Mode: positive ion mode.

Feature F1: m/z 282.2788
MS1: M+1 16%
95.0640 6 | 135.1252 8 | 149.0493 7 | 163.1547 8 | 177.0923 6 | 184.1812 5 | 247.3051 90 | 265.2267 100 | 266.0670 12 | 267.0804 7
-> Best ion formula, uncertain: C18H36NO+. Some main peaks are unassigned, so the spectrum may be mixed. Elutes at 99.2 min. Energy setting: 35.

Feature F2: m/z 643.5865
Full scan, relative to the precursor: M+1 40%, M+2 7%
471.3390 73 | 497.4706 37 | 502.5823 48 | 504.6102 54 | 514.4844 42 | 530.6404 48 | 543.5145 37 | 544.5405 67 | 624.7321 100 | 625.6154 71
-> Reads as inorganic or metal-containing ion. Estimated probability 0.65. Elutes at 99.5 min. Energy setting: 35.

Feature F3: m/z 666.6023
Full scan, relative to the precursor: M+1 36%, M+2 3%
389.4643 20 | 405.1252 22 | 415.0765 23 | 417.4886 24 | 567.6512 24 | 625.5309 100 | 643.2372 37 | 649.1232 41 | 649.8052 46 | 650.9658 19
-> Best ion formula, uncertain: C41H80NO5+. This scan alone may not settle the call. Some main peaks are unassigned, so the spectrum may be mixed. Elutes at 99.5 min. Energy setting: 35.

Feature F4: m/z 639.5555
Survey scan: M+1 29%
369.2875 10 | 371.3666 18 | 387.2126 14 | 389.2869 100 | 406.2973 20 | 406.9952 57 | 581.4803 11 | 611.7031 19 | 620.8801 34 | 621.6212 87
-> Best ion formula, uncertain: C39H75O6+. This scan alone may not settle the call. Some main peaks are unassigned, so the spectrum may be mixed. Elutes at 99.4 min. Energy setting: 35.

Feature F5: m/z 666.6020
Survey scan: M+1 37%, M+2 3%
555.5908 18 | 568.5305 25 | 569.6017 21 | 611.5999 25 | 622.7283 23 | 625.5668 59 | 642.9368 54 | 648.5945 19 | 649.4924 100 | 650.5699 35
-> Best ion formula, uncertain: C41H80NO5+. Some main peaks are unassigned, so the spectrum may be mixed. Elutes at 99.6 min. Energy setting: 35.

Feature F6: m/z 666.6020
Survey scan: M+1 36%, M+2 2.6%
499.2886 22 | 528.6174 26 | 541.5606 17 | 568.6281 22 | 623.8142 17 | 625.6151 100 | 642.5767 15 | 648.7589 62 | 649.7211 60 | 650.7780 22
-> Best ion formula, uncertain: C41H80NO5+. This scan alone may not settle the call. Some main peaks are unassigned, so the spectrum may be mixed. Elutes at 99.7 min. Energy setting: 35.

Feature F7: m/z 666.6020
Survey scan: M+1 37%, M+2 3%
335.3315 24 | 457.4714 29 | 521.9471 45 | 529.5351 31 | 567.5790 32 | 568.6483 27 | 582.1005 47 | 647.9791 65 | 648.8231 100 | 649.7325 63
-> Best ion formula, uncertain: C41H80NO5+. This scan alone may not settle the call. Some main peaks are unassigned, so the spectrum may be mixed. Elutes at 99.6 min. Energy setting: 35.

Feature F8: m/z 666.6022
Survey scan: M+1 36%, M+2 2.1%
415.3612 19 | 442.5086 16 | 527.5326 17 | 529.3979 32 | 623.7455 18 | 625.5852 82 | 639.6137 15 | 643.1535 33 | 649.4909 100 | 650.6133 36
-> Best ion formula, uncertain: C41H80NO5+. This scan alone may not settle the call. Some main peaks are unassigned, so the spectrum may be mixed. Elutes at 99.5 min. Energy setting: 35.

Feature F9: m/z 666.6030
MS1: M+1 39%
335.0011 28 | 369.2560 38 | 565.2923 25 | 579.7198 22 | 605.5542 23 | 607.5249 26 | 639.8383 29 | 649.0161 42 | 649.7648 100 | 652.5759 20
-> Best ion formula, uncertain: C41H80NO5+. This scan alone may not settle the call. Some main peaks are unassigned, so the spectrum may be mixed. Elutes at 99.2 min. Energy setting: 35.

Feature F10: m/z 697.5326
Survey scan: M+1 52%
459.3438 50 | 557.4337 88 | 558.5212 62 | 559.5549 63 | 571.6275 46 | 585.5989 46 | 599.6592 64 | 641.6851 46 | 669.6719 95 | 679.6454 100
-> Reads as inorganic or metal-containing ion. Estimated probability 0.65. Elutes at 99.5 min. Energy setting: 35.

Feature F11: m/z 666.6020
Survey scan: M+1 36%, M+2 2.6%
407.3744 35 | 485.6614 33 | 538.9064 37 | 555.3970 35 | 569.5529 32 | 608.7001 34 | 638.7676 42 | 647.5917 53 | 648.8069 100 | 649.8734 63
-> Best ion formula, uncertain: C41H80NO5+. This scan alone may not settle the call. Some main peaks are unassigned, so the spectrum may be mixed. Elutes at 99.7 min. Energy setting: 35.

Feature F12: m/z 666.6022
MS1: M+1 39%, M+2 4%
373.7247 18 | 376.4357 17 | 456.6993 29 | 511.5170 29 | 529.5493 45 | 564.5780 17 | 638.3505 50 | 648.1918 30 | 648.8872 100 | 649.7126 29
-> Best ion formula, uncertain: C41H80NO5+. This scan alone may not settle the call. Some main peaks are unassigned, so the spectrum may be mixed. Elutes at 99.7 min. Energy setting: 35.

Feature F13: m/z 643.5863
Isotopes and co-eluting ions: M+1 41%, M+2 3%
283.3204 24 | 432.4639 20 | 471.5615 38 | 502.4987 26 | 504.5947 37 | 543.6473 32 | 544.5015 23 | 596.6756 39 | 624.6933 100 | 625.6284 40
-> Reads as inorganic or metal-containing ion. Estimated probability 0.65. Elutes at 99.7 min. Energy setting: 35.

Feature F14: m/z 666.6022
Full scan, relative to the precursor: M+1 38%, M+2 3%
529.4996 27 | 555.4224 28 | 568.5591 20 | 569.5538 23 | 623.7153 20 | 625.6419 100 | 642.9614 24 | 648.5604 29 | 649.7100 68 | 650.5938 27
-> Reads as inorganic or metal-containing ion. Estimated probability 0.65. Elutes at 99.6 min. Energy setting: 35.

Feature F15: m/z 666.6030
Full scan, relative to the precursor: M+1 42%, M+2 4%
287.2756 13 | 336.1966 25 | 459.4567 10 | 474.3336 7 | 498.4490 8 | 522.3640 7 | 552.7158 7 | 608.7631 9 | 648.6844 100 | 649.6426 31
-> Best ion formula, uncertain: C41H80NO5+. This scan alone may not settle the call. Some main peaks are unassigned, so the spectrum may be mixed. Elutes at 99.2 min. Energy setting: 35.

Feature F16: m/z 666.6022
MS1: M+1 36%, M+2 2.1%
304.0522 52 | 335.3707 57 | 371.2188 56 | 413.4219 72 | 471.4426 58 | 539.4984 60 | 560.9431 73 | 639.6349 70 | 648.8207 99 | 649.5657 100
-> Best ion formula, uncertain: C41H80NO5+. Some main peaks are unassigned, so the spectrum may be mixed. Elutes at 99.5 min. Energy setting: 35.

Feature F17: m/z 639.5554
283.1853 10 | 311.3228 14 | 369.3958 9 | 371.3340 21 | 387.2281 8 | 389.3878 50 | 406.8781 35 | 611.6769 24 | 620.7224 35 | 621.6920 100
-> Best ion formula, uncertain: C39H75O6+. This scan alone may not settle the call. Some main peaks are unassigned, so the spectrum may be mixed. Elutes at 99.4 min. Energy setting: 35.

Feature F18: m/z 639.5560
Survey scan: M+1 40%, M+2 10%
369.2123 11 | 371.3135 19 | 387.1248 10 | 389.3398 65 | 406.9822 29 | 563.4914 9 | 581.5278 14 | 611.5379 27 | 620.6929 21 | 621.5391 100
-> Best ion formula, uncertain: C39H75O6+. Some main peaks are unassigned, so the spectrum may be mixed. Elutes at 99.3 min. Energy setting: 35.

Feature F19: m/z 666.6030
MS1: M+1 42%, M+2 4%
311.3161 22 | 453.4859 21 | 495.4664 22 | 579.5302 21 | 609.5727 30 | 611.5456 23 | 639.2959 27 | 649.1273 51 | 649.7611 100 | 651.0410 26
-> Best ion formula, uncertain: C41H80NO5+. This scan alone may not settle the call. Some main peaks are unassigned, so the spectrum may be mixed. Elutes at 99.2 min. Energy setting: 35.

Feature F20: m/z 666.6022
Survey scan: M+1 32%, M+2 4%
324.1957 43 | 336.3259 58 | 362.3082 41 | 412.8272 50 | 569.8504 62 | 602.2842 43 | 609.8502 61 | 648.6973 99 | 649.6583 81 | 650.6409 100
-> Best ion formula, uncertain: C41H80NO5+. This scan alone may not settle the call. Some main peaks are unassigned, so the spectrum may be mixed. Elutes at 99.8 min. Energy setting: 35.

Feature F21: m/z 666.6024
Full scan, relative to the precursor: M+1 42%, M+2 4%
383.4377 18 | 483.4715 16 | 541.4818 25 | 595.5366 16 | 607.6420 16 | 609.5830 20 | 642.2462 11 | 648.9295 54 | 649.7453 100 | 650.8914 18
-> Best ion formula, uncertain: C41H80NO5+. This scan alone may not settle the call. Some main peaks are unassigned, so the spectrum may be mixed. Elutes at 99.3 min. Energy setting: 35.

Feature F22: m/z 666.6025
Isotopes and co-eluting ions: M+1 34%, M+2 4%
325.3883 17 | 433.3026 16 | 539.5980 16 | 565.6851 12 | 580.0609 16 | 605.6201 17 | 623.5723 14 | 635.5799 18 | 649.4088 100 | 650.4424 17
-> Best ion formula, uncertain: C41H80NO5+. This scan alone may not settle the call. Some main peaks are unassigned, so the spectrum may be mixed. Elutes at 99.3 min. Energy setting: 35.

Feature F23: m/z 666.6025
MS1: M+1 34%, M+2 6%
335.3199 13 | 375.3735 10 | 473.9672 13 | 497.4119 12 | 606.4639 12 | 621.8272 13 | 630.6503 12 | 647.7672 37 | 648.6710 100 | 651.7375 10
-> Best ion formula, uncertain: C41H80NO5+. This scan alone may not settle the call. Some main peaks are unassigned, so the spectrum may be mixed. Elutes at 99.3 min. Energy setting: 35.

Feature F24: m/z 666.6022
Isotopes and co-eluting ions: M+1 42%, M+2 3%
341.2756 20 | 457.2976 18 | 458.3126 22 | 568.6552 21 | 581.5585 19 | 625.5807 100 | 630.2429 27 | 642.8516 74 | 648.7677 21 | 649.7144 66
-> Best ion formula, uncertain: C41H80NO5+. This scan alone may not settle the call. Some main peaks are unassigned, so the spectrum may be mixed. Elutes at 99.6 min. Energy setting: 35.

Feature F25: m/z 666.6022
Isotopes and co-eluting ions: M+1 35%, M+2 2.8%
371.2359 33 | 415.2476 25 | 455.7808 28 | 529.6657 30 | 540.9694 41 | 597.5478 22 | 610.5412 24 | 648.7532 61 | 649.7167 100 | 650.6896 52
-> Best ion formula, uncertain: C41H80NO5+. This scan alone may not settle the call. Some main peaks are unassigned, so the spectrum may be mixed. Elutes at 99.5 min. Energy setting: 35.

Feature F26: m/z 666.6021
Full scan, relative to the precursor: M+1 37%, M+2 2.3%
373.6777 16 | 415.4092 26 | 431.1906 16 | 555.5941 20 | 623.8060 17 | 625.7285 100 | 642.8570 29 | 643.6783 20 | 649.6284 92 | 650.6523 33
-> Reads as inorganic or metal-containing ion. Estimated probability 0.65. Elutes at 99.7 min. Energy setting: 35.

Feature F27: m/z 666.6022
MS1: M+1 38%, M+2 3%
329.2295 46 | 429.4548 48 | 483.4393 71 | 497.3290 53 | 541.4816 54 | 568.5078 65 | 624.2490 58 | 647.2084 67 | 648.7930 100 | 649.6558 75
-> Best ion formula, uncertain: C41H80NO5+. This scan alone may not settle the call. Some main peaks are unassigned, so the spectrum may be mixed. Elutes at 99.6 min. Energy setting: 35.

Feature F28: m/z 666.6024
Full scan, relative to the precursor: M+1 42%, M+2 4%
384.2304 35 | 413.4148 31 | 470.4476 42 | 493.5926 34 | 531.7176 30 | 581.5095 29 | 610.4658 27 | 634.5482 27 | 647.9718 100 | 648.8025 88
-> Best ion formula, uncertain: C41H80NO5+. This scan alone may not settle the call. Some main peaks are unassigned, so the spectrum may be mixed. Elutes at 99.3 min. Energy setting: 35.

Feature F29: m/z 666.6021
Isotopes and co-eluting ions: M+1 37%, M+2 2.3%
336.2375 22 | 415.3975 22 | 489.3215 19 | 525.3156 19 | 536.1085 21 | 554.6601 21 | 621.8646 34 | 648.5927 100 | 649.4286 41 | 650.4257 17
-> Best ion formula, uncertain: C41H80NO5+. Some main peaks are unassigned, so the spectrum may be mixed. Elutes at 99.7 min. Energy setting: 35.

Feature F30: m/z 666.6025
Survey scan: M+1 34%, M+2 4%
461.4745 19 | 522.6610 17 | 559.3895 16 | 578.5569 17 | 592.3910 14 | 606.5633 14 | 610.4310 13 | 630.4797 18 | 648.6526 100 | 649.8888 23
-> Best ion formula, uncertain: C41H80NO5+. This scan alone may not settle the call. Some main peaks are unassigned, so the spectrum may be mixed. Elutes at 99.3 min. Energy setting: 35.

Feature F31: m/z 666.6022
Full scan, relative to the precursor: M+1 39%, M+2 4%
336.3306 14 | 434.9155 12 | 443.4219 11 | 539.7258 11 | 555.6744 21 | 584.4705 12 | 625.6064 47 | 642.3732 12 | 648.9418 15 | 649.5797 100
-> Best ion formula, uncertain: C41H80NO5+. Elutes at 99.7 min. Energy setting: 35.

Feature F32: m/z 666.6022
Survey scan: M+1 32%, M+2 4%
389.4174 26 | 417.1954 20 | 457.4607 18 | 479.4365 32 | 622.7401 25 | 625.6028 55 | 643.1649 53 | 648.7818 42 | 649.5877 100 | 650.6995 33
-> Best ion formula, uncertain: C41H80NO5+. This scan alone may not settle the call. Some main peaks are unassigned, so the spectrum may be mixed. Elutes at 99.8 min. Energy setting: 35.

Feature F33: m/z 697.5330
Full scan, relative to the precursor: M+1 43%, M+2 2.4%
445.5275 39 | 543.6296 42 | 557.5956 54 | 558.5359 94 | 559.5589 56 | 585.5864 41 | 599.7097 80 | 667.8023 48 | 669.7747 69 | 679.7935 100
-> Reads as inorganic or metal-containing ion. Estimated probability 0.65. Elutes at 99.7 min. Energy setting: 35.

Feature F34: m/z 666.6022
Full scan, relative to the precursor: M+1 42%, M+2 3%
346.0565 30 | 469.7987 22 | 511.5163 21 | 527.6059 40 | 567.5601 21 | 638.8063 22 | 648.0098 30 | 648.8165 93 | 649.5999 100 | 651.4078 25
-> Best ion formula, uncertain: C41H80NO5+. Some main peaks are unassigned, so the spectrum may be mixed. Elutes at 99.6 min. Energy setting: 35.

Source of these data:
Listed for the study as a whole: Petroselinum crispum, blank sample
Mass spectrometer: LTQ-FT (Thermo Fisher Scientific)
Run details: tissue: root; organism: Petroselinum crispum; treatment: cultivation shelf grown; cultivar: Paramount
Data set: LC-MS analysis of parsley
Accession: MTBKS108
